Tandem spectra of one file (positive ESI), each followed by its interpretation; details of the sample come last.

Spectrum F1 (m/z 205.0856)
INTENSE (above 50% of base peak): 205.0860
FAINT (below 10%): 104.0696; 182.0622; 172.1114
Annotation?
Composition C12H13O3+; not identified further. This scan alone may not settle the call. Retention time: 15.2 min.

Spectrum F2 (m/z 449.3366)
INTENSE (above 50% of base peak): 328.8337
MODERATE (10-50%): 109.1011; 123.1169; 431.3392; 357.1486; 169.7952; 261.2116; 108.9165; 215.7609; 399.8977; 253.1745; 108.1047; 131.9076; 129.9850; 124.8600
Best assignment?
Tentative composition C26H45N2O4+. This scan alone may not settle the call. Retention time: 15.3 min.

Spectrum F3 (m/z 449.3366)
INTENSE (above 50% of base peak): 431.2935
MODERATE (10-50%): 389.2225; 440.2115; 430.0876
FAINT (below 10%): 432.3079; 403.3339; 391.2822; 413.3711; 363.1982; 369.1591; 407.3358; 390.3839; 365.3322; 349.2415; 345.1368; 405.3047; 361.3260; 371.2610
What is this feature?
Tentative composition C26H45N2O4+. Some main peaks are unassigned, so the spectrum may be mixed. Retention time: 15.3 min.

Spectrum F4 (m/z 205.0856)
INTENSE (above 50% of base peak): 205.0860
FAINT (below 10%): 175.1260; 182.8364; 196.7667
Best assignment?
Tentative composition C12H13O3+. This scan alone may not settle the call. Retention time: 15.3 min.

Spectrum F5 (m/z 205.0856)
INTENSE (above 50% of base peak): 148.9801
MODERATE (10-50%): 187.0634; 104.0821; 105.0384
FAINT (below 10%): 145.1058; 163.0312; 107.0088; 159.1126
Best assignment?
Tentative composition C12H13O3+. This scan alone may not settle the call. Some main peaks are unassigned, so the spectrum may be mixed. Retention time: 15.3 min.

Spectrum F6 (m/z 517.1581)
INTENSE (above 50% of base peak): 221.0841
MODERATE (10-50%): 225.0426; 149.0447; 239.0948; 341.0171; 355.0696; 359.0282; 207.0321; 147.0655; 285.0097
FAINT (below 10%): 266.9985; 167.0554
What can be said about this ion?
Likely siloxane background ion. Retention time: 15.4 min.

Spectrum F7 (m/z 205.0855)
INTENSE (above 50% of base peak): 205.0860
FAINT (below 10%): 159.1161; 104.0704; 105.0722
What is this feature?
Tentative composition C12H13O3+. This scan alone may not settle the call. Retention time: 15.4 min.

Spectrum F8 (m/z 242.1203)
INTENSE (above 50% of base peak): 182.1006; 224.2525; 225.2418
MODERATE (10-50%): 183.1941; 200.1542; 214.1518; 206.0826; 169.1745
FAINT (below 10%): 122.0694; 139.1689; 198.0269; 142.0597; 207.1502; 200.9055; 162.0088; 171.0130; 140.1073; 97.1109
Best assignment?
Tentative composition C12H20NO2S+. Some main peaks are unassigned, so the spectrum may be mixed. Retention time: 15.5 min.

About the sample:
Acquired on: LTQ Velos ETD
Study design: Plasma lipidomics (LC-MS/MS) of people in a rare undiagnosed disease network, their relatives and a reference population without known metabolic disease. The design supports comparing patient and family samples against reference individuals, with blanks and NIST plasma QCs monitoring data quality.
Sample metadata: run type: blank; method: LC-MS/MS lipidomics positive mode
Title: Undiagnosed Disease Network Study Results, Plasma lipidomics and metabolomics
